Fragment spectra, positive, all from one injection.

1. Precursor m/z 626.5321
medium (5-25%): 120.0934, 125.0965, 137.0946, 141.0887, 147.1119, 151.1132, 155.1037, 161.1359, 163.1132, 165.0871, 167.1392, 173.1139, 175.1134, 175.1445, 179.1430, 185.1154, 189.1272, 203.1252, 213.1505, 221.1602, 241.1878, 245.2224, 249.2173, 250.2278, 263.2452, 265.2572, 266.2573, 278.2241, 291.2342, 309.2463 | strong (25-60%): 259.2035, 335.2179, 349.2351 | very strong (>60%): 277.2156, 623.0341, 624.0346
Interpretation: Fragments with one fitting formula: 125.0965 C8H13O+. Eluted at 9.7 min.

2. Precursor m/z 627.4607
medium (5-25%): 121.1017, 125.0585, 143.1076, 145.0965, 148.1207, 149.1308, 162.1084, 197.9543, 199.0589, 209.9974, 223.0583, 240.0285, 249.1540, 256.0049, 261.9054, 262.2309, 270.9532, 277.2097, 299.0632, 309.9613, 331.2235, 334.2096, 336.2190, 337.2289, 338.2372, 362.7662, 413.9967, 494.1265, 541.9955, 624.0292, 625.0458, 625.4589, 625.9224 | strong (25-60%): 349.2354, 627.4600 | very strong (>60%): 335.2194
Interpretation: Fragments with one fitting formula: 145.0965 C6H13N2O2+, 121.1017 C9H13+. Eluted at 9.5 min.

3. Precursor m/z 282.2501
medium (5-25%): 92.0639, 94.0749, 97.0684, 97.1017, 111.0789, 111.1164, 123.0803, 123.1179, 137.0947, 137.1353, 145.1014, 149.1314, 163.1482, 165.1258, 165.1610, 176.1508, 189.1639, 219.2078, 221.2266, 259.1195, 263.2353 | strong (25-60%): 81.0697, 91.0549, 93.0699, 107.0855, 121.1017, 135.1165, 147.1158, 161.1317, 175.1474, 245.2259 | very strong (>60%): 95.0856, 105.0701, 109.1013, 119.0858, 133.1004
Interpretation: Ion formula probably C18H33O2+. The selected precursor is its M+1 isotope peak. (p = 0.86). Eluted at 6.7 min.

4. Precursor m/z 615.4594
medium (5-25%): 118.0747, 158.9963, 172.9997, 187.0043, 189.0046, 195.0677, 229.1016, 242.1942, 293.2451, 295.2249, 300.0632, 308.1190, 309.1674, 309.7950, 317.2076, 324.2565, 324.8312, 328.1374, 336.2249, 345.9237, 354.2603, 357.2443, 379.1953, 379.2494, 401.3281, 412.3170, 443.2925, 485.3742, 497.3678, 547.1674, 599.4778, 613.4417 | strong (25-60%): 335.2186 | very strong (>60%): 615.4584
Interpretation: Ion formula probably C36H64NaO6+. Eluted at 8.8 min.

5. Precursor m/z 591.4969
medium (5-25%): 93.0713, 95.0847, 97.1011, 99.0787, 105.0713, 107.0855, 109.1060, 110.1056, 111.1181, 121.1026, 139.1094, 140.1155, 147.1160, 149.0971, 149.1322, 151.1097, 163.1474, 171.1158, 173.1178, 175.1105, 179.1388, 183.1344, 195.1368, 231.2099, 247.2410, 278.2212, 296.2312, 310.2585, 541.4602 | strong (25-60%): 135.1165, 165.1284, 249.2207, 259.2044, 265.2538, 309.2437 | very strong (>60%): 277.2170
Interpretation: Ion formula probably C37H67O5+. (p = 0.74). Eluted at 9.7 min.
Peaks:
- 541.4602: C36H61O3+ loss of CH6O2
- 277.2170: C18H29O2+
- 249.2207: C17H29O+
- 247.2410: C18H31+
- 231.2099: C17H27+
- 195.1368: C12H19O2+
- 173.1178: C9H17O3+
- 171.1158: C13H15+
- 163.1474: C12H19+
- 149.1322: C11H17+
- 147.1160: C11H15+
- 135.1165: C10H15+
- 107.0855: C8H11+
- 97.1011: C7H13+
- 95.0847: C7H11+

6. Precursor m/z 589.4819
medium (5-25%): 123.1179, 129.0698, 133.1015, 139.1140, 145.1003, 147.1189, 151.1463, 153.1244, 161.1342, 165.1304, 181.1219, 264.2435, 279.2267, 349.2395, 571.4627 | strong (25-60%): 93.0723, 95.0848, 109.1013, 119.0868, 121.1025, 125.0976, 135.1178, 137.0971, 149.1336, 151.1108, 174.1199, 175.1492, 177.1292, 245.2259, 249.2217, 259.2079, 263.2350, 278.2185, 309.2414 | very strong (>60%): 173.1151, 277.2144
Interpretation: Fragments with one fitting formula: 133.1015 C10H13+, 129.0698 C10H9+, 109.1013 C8H13+, 95.0848 C7H11+. Eluted at 9.3 min.

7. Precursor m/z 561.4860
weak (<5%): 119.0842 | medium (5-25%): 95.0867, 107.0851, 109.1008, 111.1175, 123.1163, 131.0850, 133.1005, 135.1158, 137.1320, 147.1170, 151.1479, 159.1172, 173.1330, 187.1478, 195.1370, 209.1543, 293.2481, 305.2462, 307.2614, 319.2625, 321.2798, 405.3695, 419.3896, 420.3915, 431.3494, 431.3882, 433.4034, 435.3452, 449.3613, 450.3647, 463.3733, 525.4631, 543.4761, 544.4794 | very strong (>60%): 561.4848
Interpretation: Composition C36H65O4+; not identified further. (p = 0.93). Eluted at 6.7 min.
Peaks:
- 561.4848: C36H65O4+ (precursor)
- 543.4761: C36H63O3+ loss of H2O
- 449.3613: C28H49O4+ loss of C8H16
- 435.3452: C27H47O4+ loss of C9H18
- 433.4034: C29H53O2+ loss of C7H12O2
- 431.3882: C29H51O2+ loss of C7H14O2
- 419.3896: C28H51O2+ loss of C8H14O2
- 319.2625: C21H35O2+
- 305.2462: C20H33O2+
- 293.2481: C19H33O2+
- 209.1543: C13H21O2+
- 195.1370: C12H19O2+
- 187.1478: C14H19+
- 173.1330: C13H17+
- 159.1172: C12H15+
- 151.1479: C11H19+
- 147.1170: C11H15+
- 137.1320: C10H17+
- 135.1158: C10H15+
- 133.1005: C10H13+
- 131.0850: C10H11+
- 123.1163: C9H15+
- 111.1175: C8H15+
- 109.1008: C8H13+
- 107.0851: C8H11+

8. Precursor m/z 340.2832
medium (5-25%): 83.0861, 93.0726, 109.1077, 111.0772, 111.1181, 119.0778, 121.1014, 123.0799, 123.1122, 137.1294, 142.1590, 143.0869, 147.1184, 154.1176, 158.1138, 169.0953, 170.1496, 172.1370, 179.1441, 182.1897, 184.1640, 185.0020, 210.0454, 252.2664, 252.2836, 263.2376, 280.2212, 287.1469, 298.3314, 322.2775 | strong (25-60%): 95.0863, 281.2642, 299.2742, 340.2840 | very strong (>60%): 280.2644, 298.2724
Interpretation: Ion formula probably C20H38NO3+. Eluted at 7.3 min.

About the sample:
Organism: Mus musculus
Mass spectrometer: impact
Health: healthy
Method: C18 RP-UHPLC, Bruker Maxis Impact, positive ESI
Extract: methanol-water (1:1)
Material: caecum tissue
Dataset: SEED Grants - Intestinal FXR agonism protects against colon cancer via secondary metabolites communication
Keywords: SEED Grants, Mouse, GNPS, Metabolomics
